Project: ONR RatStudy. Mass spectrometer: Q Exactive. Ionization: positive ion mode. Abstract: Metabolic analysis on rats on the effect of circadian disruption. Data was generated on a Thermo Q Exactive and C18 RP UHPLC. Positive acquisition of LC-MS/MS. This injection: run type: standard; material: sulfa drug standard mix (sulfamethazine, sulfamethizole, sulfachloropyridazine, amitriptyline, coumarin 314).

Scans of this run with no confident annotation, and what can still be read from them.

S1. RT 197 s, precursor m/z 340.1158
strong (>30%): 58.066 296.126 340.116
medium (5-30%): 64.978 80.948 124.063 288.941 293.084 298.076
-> Ion C17H19NNaO5+, likely [M+Na]+ of C17H19NO5; structure open. This ion alone may not settle the call.
Fragment ions: m/z 340.116 C17H19NNaO5+ precursor; m/z 296.126 C16H19NNaO3+; m/z 58.066 C3H8N+

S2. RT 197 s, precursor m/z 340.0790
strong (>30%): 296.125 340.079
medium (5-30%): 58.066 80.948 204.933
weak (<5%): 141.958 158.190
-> Fragments with one fitting formula: 58.066 C3H8N+.

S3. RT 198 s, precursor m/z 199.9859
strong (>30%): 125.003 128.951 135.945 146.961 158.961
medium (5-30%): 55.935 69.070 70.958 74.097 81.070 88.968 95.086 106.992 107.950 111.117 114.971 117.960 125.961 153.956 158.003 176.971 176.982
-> Likely inorganic or metal-containing ion.

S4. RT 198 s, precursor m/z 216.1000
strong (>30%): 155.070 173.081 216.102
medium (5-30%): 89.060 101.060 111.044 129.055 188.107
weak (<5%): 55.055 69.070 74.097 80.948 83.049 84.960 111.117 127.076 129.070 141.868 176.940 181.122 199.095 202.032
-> Ion formula probably C13H14NO2+.

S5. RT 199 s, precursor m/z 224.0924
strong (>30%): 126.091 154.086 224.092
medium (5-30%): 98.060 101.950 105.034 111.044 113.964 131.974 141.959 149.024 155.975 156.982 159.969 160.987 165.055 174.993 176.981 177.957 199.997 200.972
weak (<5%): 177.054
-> Ion C11H14NO4+, likely [M+H]+ of C11H13NO4; structure open.

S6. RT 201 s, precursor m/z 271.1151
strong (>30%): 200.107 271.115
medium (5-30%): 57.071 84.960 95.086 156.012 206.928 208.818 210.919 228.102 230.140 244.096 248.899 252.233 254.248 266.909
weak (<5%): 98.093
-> Likely inorganic or metal-containing ion. This scan alone may not settle the call.

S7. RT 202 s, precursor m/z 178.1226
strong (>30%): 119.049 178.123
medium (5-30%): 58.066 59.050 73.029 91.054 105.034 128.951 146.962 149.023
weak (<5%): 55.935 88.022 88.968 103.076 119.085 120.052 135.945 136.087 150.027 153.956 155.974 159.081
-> Tentatively trimethyl(phenacyl)azanium, C[N+](C)(C)CC(=O)c1ccccc1 (C11H16NO, [M]+).
Fragment ions: m/z 178.123 C11H16NO+ precursor; m/z 119.049 C8H7O+; m/z 105.034 C7H5O+; m/z 91.054 C7H7+; m/z 59.050 C3H7O+; m/z 58.066 C3H8N+
Possible structures for C11H16NO [M]+ (probability): trimethyl(phenacyl)azanium, C[N+](C)(C)CC(=O)c1ccccc1 62%; other 38%

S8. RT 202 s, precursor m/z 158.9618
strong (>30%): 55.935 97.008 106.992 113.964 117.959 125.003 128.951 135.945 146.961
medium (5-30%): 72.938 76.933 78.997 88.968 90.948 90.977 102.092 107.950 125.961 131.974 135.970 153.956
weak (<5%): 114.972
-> Likely inorganic or metal-containing ion.

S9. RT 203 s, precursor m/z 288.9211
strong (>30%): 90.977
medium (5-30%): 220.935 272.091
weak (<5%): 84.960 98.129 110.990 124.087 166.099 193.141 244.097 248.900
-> Likely inorganic or metal-containing ion.

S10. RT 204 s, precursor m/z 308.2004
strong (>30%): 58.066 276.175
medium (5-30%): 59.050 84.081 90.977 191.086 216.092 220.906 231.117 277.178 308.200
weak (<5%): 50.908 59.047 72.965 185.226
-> Ion formula probably C21H26NO+.
Fragment ions: m/z 308.200 C21H26NO+ precursor; m/z 276.175 C20H22N+; m/z 231.117 C18H15+; m/z 191.086 C15H11+; m/z 84.081 C5H10N+; m/z 59.050 C3H7O+; m/z 58.066 C3H8N+
Possible structures for C21H25NO [M+H]+ (probability): COC1(CCCN(C)C)c2ccccc2C=Cc2ccccc21 (in silico) 14%; other 86%

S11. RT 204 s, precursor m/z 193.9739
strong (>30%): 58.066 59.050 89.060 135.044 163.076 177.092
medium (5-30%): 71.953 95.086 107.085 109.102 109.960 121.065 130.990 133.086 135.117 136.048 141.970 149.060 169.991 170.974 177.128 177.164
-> No annotation.

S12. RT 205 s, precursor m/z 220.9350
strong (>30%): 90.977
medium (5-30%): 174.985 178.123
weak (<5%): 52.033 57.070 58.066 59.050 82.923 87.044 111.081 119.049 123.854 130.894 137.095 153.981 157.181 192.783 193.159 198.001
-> Likely inorganic or metal-containing ion. This scan alone may not settle the call.

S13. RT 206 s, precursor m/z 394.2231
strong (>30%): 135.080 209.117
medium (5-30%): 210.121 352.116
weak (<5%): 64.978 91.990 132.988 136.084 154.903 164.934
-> Likely Bisphenol A bis(2,3-dihydroxypropyl) ether, CC(C)(c1ccc(OCC(O)CO)cc1)c1ccc(OCC(O)CO)cc1 (C21H28O6, [M+NH4]+).
Fragment ions: m/z 209.117 C12H17O3+ (*C(C)(C)c1ccc(OCC(O)CO)cc1); m/z 135.080 C9H11O+
Possible structures for C21H28O6 [M+NH4]+ (probability): Bisphenol A bis(2,3-dihydroxypropyl) ether, CC(C)(c1ccc(OCC(O)CO)cc1)c1ccc(OCC(O)CO)cc1 90%; other 10%

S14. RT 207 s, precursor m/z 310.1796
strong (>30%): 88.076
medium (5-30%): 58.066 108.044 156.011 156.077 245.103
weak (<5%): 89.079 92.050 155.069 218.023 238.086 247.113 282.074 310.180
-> Ion formula probably C20H24NO2+.
Fragment ions: m/z 310.180 C20H24NO2+ precursor; m/z 108.044 C6H6NO+; m/z 88.076 C4H10NO+; m/z 58.066 C3H8N+

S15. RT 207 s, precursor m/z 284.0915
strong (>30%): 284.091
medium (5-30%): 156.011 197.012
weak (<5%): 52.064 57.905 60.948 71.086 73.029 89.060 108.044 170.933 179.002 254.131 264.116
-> Fragments with one fitting formula: 89.060 C4H9O2+, 73.029 C3H5O2+, 71.086 C5H11+. Possible markers: 89.060 (polyethylene glycol unit). Candidate ion formulas, none certain: C8H18N3O6S+ 0.09.

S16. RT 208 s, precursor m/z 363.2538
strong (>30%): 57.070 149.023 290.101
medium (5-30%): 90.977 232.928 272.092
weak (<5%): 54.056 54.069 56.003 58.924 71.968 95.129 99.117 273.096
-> [M+H]+ of C22H34O4; a weak lead is Diheptyl phthalate, CCCCCCCOC(=O)c1ccccc1C(=O)OCCCCCCC or something close to it. This scan alone may not settle the call.
Fragment ions: m/z 149.023 C8H5O3+; m/z 99.117 C7H15+; m/z 57.070 C4H9+
Possible structures for C22H34O4 [M+H]+ (probability): Diisoheptyl phthalate, CC(C)CCCCOC(=O)c1ccccc1C(=O)OCCCCC(C)C 27%; Diheptyl phthalate, CCCCCCCOC(=O)c1ccccc1C(=O)OCCCCCCC 11%; other 62%

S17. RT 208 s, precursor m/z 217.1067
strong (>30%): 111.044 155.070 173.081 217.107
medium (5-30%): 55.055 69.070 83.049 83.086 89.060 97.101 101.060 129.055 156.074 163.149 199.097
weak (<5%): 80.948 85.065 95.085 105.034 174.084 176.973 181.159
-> [M+H]+ of C10H16O5; a weak lead is Lactone G (AA-DEG), O=C1CCCCC(=O)OCCOCCO1 or something close to it.
Fragment ions: m/z 217.107 C10H17O5+ precursor; m/z 199.097 C10H15O4+; m/z 173.081 C8H13O4+; m/z 155.070 C8H11O3+; m/z 129.055 C6H9O3+; m/z 111.044 C6H7O2+; m/z 105.034 C7H5O+; m/z 101.060 C5H9O2+; m/z 97.101 C7H13+; m/z 95.085 C7H11+; m/z 89.060 C4H9O2+; m/z 85.065 C5H9O+; m/z 83.086 C6H11+; m/z 83.049 C5H7O+; m/z 69.070 C5H9+; m/z 55.055 C4H7+
Possible structures for C10H16O5 [M+H]+ (probability): Lactone G (AA-DEG), O=C1CCCCC(=O)OCCOCCO1 48%; other 52%

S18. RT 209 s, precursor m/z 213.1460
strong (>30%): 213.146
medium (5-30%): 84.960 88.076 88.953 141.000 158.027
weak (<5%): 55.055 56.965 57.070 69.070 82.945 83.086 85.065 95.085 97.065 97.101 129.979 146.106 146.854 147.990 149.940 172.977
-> The ion is C10H22NaO3+. This ion alone may not settle the call.

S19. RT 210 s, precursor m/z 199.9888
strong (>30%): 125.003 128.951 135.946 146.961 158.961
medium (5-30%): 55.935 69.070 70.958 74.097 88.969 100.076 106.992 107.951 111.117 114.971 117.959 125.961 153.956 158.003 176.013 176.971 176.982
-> Likely inorganic or metal-containing ion.

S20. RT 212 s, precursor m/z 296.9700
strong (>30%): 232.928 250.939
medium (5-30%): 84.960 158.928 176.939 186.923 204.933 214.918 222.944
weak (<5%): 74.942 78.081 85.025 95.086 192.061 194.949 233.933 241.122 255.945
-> Likely inorganic or metal-containing ion.

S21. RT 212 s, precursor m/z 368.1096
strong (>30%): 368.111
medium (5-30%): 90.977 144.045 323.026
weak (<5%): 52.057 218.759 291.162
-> The ion is C18H19NNaO6+. This ion alone may not settle the call.

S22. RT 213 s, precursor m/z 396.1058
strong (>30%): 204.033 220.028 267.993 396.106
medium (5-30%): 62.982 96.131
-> Ion formula probably C19H19NNaO7+. This ion alone may not settle the call.
